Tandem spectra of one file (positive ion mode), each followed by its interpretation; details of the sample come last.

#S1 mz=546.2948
116.0735:5.1 136.0778:10.4 [C8H10NO+] 143.1181:6.2 [C7H15N2O+] 155.0846:6.4 [C12H11+] 233.1317:100.0 234.1349:8.6 261.1264:36.3 262.1273:7.1 268.1659:6.4 279.1358:20.7 [C14H19N2O4+] 280.1363:3.4 376.1878:7.6
Annotation: Tentatively CC(N)C(=O)NC(C(=O)N1CCCC1C(=O)NC(Cc1ccc(O)cc1)C(=O)N1CCCC1C(=O)O)C(C)C or a related isomer (C27H39N5O7, [M+H]+). Class: Polypeptides. tR 2.6 min.
Ranked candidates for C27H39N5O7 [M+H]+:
- CC(N)C(=O)NC(C(=O)N1CCCC1C(=O)NC(Cc1ccc(O)cc1)C(=O)N1CCCC1C(=O)O)C(C)C: 63%
- none of these: 37%

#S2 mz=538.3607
169.1316:6.6 183.1503:27.4 [C10H19N2O+] 184.1547:3.9 211.1475:49.4 212.1481:8.6 215.1417:27.1 216.1446:3.5 229.1566:100.0 [C11H21N2O3+] 230.1605:17.5 292.2074:4.6 [C21H26N+] 310.2116:4.6 326.1973:3.4 328.2205:3.8
Annotation: Likely formula C27H47N5O6 ([M+H]+, ion C27H48N5O6+). A better scan would help confirm this. tR 3.4 min.

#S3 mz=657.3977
171.1509:6.8 [C9H19N2O+] 197.1310:4.4 [C10H17N2O2+] 199.1464:18.2 [C10H19N2O2+] 263.1416:60.5 264.1436:6.8 360.1933:100.0 361.1971:21.5
Annotation: Likely CC(C)C(N)C(=O)NC(C(=O)NC(C(=O)N1CCCC1C(=O)N1CCCC1C(=O)NC(Cc1ccccc1)C(=O)O)C(C)C)C(C)C or a close isomer (C34H52N6O7, [M+H]+). Class: Polypeptides. tR 3.6 min.
Ranked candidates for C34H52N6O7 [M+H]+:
- CC(C)C(N)C(=O)NC(C(=O)NC(C(=O)N1CCCC1C(=O)N1CCCC1C(=O)NC(Cc1ccccc1)C(=O)O)C(C)C)C(C)C: 72%
- none of these: 28%

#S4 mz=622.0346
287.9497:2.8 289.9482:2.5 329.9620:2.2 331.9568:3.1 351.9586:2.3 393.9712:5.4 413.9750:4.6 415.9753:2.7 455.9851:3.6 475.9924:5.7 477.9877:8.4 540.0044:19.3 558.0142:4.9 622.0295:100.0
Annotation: Likely inorganic or metal-containing ion. A better scan would help confirm this. tR 6.1 min.

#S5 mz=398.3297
98.0600:4.8 [C5H8NO+] 138.1291:13.4 [C9H16N+] 156.0671:5.4 [C7H10NO3+] 166.1234:5.3 [C10H16NO+] 184.1350:20.2 [C10H18NO2+] 212.1317:3.8 230.1382:3.9 284.2550:3.7 352.3233:100.0 [C22H42NO2+ loss of CH2O2] 353.3258:25.3 398.3279:14.9 [precursor]
Annotation: Ion formula probably C23H44NO4+. tR 7.3 min.

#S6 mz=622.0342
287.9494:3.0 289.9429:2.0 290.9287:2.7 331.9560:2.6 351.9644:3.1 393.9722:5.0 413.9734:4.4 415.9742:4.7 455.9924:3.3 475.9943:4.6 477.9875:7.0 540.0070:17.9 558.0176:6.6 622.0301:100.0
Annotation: Likely inorganic or metal-containing ion. A better scan would help confirm this. tR 7.3 min.

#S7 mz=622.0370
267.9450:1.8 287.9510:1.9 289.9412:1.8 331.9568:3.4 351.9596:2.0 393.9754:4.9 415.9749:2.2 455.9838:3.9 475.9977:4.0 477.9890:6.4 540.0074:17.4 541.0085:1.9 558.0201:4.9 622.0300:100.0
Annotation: Likely inorganic or metal-containing ion. A better scan would help confirm this. tR 8.0 min.

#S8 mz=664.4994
123.1174:7.0 [C9H15+] 207.2082:5.1 268.2663:20.6 [C17H34NO+] 299.2584:10.8 [C18H35O3+] 521.4537:17.5 522.4542:5.6 523.4692:100.0 524.4742:37.3 525.4748:9.2
Annotation: Probably PE 30:0, C35H70NO8P, as [M+H]+. A better scan would help confirm this. tR 9.5 min.

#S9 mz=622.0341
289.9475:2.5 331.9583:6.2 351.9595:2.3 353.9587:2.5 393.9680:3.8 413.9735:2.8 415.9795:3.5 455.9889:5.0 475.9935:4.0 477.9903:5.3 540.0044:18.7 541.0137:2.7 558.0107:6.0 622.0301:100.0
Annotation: Likely inorganic or metal-containing ion. A better scan would help confirm this. tR 9.7 min.

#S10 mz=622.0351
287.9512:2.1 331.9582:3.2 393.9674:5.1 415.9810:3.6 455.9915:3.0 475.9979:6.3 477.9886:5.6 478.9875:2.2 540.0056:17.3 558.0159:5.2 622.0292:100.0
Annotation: Likely inorganic or metal-containing ion. A better scan would help confirm this. tR 10.3 min.

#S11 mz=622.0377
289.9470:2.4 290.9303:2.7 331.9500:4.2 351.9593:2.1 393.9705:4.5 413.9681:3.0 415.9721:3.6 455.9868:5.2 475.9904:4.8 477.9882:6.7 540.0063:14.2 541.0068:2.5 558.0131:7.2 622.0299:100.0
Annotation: Likely inorganic or metal-containing ion. A better scan would help confirm this. tR 10.5 min.

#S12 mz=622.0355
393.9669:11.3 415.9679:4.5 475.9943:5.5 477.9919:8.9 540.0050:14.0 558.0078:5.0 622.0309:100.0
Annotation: Likely inorganic or metal-containing ion. A better scan would help confirm this. tR 11.3 min.

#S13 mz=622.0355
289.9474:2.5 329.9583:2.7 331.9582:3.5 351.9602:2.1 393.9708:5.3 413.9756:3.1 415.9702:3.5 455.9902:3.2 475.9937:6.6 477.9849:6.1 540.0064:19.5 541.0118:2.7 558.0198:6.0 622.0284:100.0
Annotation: Likely inorganic or metal-containing ion. A better scan would help confirm this. tR 13.3 min.

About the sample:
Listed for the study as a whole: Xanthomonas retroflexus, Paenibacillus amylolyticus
Acquired on: microTOF LC
Preparation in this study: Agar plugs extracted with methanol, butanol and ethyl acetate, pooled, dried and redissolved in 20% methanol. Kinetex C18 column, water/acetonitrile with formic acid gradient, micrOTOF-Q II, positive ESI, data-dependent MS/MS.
This injection: medium: 50% tryptic soy agar; extract: pooled methanol, butanol and ethyl acetate; time: 24 h
Data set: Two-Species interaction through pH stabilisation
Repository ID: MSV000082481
